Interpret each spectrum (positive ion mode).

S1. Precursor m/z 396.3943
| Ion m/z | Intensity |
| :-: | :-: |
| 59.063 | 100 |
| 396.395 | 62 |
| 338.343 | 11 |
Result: Ion formula probably C24H50N3O+. Another ion of the same compound would help confirm this. Some main peaks are unassigned, so the spectrum may be mixed. Elutes at 268 s.

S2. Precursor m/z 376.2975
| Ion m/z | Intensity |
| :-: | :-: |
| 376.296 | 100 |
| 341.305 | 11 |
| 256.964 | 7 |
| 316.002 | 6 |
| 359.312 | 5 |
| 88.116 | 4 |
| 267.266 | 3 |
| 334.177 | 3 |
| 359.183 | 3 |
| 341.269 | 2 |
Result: No confident formula. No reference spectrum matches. Elutes at 271 s.

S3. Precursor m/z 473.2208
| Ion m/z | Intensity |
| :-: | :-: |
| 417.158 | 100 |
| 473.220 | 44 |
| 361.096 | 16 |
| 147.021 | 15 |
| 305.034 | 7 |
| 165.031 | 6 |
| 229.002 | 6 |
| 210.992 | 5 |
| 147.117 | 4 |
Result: Tentative formulas, best first: C23H39O6P2+ (95% of fragment height). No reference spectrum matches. Elutes at 272 s.

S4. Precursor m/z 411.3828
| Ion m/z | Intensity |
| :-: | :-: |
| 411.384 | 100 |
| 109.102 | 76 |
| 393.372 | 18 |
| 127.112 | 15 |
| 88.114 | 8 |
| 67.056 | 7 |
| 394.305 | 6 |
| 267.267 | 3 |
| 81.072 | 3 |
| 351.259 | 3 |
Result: Ion formula probably C26H51O3+. This scan alone may not settle the call. Confidence 0.77. Elutes at 273 s.
Fragment ions: 109.102: C8H13+ | 127.112: C8H15O+ | 393.372: C26H49O2+ loss of H2O | 411.384: precursor

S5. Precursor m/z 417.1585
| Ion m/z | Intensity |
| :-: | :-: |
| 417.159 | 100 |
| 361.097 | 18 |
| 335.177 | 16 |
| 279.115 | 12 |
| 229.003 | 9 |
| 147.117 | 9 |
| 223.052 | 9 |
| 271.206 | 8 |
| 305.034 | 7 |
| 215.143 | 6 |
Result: Likely CC(C)(C)c1ccc(OP2OCC3(COP(O)OC3)CO2)c(C(C)(C)C)c1 (C19H30O6P2, [M+H]+). Class: Benzene and substituted derivatives. Confidence 0.79. Elutes at 273 s.
Fragment ions: 147.117: C11H15+ | 215.143: C15H19O+ | 223.052: C11H12O3P+ loss of C8H19O3P | 229.003: C5H11O6P2+ (piece *OP1OCC2(COP(O)OC2)CO1) | 279.115: C15H20O3P+ loss of C4H11O3P | 305.034: C11H15O6P2+ loss of C8H16 | 335.177: C19H28O3P+ loss of H3O3P | 361.097: C15H23O6P2+ loss of C4H8 | 417.159: precursor
Structure candidates for C19H30O6P2 [M+H]+, most likely first: CC(C)(C)c1ccc(OP2OCC3(COP(O)OC3)CO2)c(C(C)(C)C)c1 0.79 | something else 0.21

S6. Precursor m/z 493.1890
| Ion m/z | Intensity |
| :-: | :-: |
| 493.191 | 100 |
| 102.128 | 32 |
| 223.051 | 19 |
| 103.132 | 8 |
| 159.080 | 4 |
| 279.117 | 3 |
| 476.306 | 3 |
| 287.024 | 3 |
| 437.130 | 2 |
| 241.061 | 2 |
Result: Ion formula probably C25H35O6P2+. This scan alone may not settle the call. Elutes at 274 s.

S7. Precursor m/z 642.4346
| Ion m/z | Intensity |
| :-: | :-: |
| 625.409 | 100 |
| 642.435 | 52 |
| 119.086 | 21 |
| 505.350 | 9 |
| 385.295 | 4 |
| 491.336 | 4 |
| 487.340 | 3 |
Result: Mass differences fit NH3 to 625.409. By mass alone: 119.086 C9H11+. Tentative formulas, best first: C33H60N3O9+ (96% of fragment height). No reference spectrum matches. Elutes at 274 s.

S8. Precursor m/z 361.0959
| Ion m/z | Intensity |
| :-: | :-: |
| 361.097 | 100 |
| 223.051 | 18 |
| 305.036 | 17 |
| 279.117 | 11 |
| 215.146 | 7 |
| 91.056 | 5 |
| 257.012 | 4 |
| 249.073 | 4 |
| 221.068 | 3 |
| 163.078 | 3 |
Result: Ion formula probably C15H23O6P2+. Possibly formed in the source. Elutes at 275 s.

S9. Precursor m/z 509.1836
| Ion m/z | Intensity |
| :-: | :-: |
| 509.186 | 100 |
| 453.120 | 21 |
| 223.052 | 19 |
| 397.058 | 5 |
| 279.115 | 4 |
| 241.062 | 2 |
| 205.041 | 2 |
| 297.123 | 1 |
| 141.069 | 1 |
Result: Reads as metal adduct ion. Confidence 0.66. Elutes at 280 s.

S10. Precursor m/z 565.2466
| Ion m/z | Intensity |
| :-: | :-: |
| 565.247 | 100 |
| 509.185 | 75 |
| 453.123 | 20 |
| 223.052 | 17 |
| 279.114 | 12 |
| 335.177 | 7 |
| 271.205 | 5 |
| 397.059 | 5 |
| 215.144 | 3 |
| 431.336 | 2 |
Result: Ion formula probably C29H43O7P2+. Confidence 0.58. Elutes at 281 s.
Fragment ions: 215.144: C15H19O+ | 223.052: C11H12O3P+ | 271.205: C19H27O+ | 279.114: C15H20O3P+ | 397.059: C17H19O7P2+ loss of C12H24 | 453.123: C21H27O7P2+ loss of C8H16 | 509.185: C25H35O7P2+ loss of C4H8 | 565.247: precursor

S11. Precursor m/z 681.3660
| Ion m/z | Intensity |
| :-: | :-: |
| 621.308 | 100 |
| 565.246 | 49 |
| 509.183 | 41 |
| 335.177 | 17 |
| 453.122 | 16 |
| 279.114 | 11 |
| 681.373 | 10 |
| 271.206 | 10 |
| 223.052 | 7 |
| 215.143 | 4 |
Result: Tentative formulas, best first: C30H58NaO15+ (97% of fragment height). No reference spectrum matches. Elutes at 281 s.

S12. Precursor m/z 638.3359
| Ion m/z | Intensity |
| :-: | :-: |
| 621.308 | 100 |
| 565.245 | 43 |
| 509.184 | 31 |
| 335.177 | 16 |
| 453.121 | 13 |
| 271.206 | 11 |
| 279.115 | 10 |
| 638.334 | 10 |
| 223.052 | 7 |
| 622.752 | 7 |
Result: Ion formula probably C33H54NO7P2+. Elutes at 283 s.

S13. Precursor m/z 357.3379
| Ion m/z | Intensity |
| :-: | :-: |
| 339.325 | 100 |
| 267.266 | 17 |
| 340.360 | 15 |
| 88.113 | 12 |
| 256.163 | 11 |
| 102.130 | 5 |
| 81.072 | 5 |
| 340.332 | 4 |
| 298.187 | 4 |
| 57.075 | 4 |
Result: Ion formula probably C22H45O3+. Another ion of the same compound would help confirm this. Confidence 0.57. Elutes at 291 s.
Fragment ions: 339.325: C22H43O2+ loss of H2O

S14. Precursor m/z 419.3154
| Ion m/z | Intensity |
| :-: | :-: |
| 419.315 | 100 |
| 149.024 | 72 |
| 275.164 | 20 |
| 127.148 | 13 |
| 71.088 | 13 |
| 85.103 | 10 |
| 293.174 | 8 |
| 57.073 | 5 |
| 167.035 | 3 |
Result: [M+H]+ of C26H42O4; probably Diisononyl phthalate, CC(C)CCCCCCOC(=O)c1ccccc1C(=O)OCCCCCCC(C)C or a near isomer. Confidence 0.76. Elutes at 291 s.
Fragment ions: 127.148: C9H19+ | 149.024: C8H5O3+ | 275.164: C17H23O3+ loss of C9H20O | 293.174: C17H25O4+ loss of C9H18 | 419.315: precursor
Structure candidates for C26H42O4 [M+H]+, most likely first: Diisononyl phthalate, CC(C)CCCCCCOC(=O)c1ccccc1C(=O)OCCCCCCC(C)C 0.76 | Bis(3,5,5-trimethylhexyl) phthalate, CC(CCOC(=O)c1ccccc1C(=O)OCCC(C)CC(C)(C)C)CC(C)(C)C 0.08 | something else 0.16

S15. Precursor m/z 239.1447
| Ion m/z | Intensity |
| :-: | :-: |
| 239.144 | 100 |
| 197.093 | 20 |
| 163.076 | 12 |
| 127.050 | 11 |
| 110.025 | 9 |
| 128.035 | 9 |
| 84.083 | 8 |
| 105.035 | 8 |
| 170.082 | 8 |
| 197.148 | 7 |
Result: No confident formula. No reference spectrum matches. Elutes at 296 s.

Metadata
Species: Homo sapiens
Run details: material: plasma; clinical group: scleroderma, high risk, normal pulmonary pressures; treatment: peak exercise; method: reversed-phase LC-MS, positive mode, QTOF
Project: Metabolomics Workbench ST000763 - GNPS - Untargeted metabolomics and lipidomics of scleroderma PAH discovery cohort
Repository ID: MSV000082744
